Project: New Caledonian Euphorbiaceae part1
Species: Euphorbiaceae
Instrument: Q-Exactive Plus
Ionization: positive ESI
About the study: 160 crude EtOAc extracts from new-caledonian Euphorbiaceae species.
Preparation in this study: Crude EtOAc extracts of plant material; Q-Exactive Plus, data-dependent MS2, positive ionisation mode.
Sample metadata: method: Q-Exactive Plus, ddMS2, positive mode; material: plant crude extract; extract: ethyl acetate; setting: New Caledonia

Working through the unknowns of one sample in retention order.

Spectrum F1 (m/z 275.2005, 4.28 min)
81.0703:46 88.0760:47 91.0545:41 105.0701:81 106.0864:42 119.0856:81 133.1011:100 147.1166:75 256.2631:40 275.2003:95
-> By mass alone: 147.1166 C11H15+, 133.1011 C10H13+, 119.0856 C9H11+, 105.0701 C8H9+, 91.0545 C7H7+, 81.0703 C6H9+. No confident formula. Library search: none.

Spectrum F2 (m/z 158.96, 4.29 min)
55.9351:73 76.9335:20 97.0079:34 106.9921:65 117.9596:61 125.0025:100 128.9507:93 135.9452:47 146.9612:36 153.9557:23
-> Reads as inorganic or metal-containing ion.

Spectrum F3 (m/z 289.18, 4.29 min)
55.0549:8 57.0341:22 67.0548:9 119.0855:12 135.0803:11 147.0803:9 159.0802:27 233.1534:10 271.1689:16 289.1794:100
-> By mass alone: 135.0803 C9H11O+, 119.0855 C9H11+, 67.0548 C5H7+, 57.0341 C3H5O+, 55.0549 C4H7+. No confident formula. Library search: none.

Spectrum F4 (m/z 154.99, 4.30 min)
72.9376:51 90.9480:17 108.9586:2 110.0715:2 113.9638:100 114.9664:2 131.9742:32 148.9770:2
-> Reads as inorganic or metal-containing ion.

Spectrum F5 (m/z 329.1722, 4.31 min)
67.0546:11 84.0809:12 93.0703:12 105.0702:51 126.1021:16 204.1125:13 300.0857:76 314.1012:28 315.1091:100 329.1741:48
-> By mass alone: 105.0702 C8H9+, 93.0703 C7H9+, 84.0809 C5H10N+, 67.0546 C5H7+. No confident formula. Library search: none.

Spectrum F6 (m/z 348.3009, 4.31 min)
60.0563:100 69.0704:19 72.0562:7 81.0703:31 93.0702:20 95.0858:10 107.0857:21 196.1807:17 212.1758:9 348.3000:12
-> By mass alone: 107.0857 C8H11+, 95.0858 C7H11+, 93.0702 C7H9+, 81.0703 C6H9+, 69.0704 C5H9+. No confident formula. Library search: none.

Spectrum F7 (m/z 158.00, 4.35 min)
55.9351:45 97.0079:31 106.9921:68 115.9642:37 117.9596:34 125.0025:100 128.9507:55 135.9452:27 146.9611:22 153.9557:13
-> Reads as inorganic or metal-containing ion.

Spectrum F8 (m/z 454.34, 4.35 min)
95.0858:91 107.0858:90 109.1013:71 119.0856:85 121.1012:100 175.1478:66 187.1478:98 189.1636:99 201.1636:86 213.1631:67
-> By mass alone: 121.1012 C9H13+, 119.0856 C9H11+, 109.1013 C8H13+, 107.0858 C8H11+, 95.0858 C7H11+. No confident formula. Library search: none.

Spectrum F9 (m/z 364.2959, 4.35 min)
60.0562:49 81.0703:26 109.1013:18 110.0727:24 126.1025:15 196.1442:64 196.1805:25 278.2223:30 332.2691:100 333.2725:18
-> By mass alone: 109.1013 C8H13+, 81.0703 C6H9+. No confident formula. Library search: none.

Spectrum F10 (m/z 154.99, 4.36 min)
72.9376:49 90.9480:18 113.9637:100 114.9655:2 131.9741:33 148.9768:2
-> Reads as inorganic or metal-containing ion.

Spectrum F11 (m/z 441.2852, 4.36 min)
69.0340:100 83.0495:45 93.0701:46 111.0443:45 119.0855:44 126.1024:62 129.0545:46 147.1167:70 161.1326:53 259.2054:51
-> By mass alone: 161.1326 C12H17+, 147.1167 C11H15+, 129.0545 C6H9O3+, 119.0855 C9H11+, 111.0443 C6H7O2+, 93.0701 C7H9+, 83.0495 C5H7O+, 69.0340 C4H5O+. No confident formula. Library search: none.

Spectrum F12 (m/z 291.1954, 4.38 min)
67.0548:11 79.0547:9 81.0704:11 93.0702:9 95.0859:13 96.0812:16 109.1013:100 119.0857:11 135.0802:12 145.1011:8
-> By mass alone: 145.1011 C11H13+, 119.0857 C9H11+, 109.1013 C8H13+, 96.0812 C6H10N+, 95.0859 C7H11+, 93.0702 C7H9+, 81.0704 C6H9+, 79.0547 C6H7+, 67.0548 C5H7+. No confident formula. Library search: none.

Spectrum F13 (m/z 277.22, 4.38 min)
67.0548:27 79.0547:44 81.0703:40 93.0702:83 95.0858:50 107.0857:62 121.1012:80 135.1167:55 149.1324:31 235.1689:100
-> By mass alone: 67.0548 C5H7+. No confident formula. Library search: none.

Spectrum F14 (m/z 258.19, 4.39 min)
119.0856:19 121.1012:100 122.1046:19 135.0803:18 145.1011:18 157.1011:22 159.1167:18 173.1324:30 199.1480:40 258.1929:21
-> No confident formula. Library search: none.

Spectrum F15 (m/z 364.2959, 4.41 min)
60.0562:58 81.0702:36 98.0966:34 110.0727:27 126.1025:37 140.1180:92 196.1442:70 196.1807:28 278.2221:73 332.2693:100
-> By mass alone: 140.1180 C7H14N3+, 98.0966 C6H12N+, 81.0702 C6H9+. No confident formula. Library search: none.

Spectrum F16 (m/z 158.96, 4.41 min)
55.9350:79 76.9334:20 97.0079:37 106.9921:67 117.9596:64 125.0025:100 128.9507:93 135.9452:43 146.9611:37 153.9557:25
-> Probably not a sample metabolite as such: calcium adduct ion, CaC4H2NO2Na+.

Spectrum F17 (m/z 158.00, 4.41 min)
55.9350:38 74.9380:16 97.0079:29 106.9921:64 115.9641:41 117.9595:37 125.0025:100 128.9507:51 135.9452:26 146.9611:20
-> Reads as inorganic or metal-containing ion.

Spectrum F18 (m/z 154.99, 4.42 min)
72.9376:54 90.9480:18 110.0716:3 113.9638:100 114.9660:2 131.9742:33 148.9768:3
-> Reads as inorganic or metal-containing ion.

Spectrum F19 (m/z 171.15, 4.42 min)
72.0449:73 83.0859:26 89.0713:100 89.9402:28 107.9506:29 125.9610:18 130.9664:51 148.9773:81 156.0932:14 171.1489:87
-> By mass alone: 89.0713 C3H9N2O+, 83.0859 C6H11+, 72.0449 C3H6NO+. No confident formula. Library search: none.

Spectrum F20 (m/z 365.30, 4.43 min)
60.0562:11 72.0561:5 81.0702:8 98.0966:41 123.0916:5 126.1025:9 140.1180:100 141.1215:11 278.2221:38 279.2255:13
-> By mass alone: 140.1180 C7H14N3+, 123.0916 C7H11N2+, 98.0966 C6H12N+, 81.0702 C6H9+. No confident formula. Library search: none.

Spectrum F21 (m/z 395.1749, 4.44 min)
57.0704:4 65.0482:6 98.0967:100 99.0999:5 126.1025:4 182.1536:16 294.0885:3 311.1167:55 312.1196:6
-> By mass alone: 98.0967 C6H12N+. No confident formula. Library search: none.

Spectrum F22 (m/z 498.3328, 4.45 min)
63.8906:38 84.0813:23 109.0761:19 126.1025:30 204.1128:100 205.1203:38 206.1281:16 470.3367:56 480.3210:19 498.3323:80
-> By mass alone: 109.0761 C6H9N2+, 84.0813 C5H10N+. No confident formula. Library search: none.

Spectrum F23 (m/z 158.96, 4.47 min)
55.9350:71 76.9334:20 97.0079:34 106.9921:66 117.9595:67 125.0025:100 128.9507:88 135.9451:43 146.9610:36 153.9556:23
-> Probably not a sample metabolite as such: calcium adduct ion, CaC4H2NO2Na+.

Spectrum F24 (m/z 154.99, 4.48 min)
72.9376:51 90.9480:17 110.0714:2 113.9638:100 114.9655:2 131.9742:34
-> Reads as inorganic or metal-containing ion.

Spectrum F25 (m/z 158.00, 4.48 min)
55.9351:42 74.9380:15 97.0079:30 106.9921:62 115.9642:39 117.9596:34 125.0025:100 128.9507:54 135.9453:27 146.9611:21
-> Reads as inorganic or metal-containing ion.

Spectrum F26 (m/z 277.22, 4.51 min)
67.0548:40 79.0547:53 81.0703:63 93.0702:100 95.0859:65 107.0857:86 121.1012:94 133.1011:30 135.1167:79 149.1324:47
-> By mass alone: 67.0548 C5H7+. No confident formula. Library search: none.

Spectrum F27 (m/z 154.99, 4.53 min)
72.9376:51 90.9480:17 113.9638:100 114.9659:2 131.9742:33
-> Reads as inorganic or metal-containing ion.

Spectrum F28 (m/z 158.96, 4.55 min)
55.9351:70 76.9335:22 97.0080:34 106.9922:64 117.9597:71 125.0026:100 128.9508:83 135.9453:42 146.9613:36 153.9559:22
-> Probably not a sample metabolite as such: calcium adduct ion, CaC4H2NO2Na+.

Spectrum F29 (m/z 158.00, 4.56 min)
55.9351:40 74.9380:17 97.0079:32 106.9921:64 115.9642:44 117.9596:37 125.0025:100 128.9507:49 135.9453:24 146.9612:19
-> Reads as inorganic or metal-containing ion.

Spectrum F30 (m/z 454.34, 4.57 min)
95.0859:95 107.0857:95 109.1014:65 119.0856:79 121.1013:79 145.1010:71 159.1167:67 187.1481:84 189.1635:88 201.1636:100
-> Ion formula C30H45O3+; adduct and structure open. The selected precursor is its M+1 isotope peak.

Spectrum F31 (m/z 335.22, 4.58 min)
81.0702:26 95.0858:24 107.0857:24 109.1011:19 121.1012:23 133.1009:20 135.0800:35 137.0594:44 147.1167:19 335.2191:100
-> By mass alone: 147.1167 C11H15+, 133.1009 C10H13+, 121.1012 C9H13+, 109.1011 C8H13+, 107.0857 C8H11+, 95.0858 C7H11+, 81.0702 C6H9+. No confident formula. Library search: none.

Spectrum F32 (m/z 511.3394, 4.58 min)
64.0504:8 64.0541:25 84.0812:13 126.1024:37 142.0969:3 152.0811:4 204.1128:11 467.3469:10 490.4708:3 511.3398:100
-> By mass alone: 84.0812 C5H10N+. No confident formula. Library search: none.

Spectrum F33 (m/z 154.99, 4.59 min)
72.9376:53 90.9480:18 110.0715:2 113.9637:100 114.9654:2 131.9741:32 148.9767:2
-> Reads as inorganic or metal-containing ion.

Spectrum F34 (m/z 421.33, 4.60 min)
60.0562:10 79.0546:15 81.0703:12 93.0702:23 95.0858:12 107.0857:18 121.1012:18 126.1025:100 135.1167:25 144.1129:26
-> By mass alone: 144.1129 C6H14N3O+, 135.1167 C10H15+, 121.1012 C9H13+, 107.0857 C8H11+, 95.0858 C7H11+, 93.0702 C7H9+, 81.0703 C6H9+, 79.0546 C6H7+. No confident formula. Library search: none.
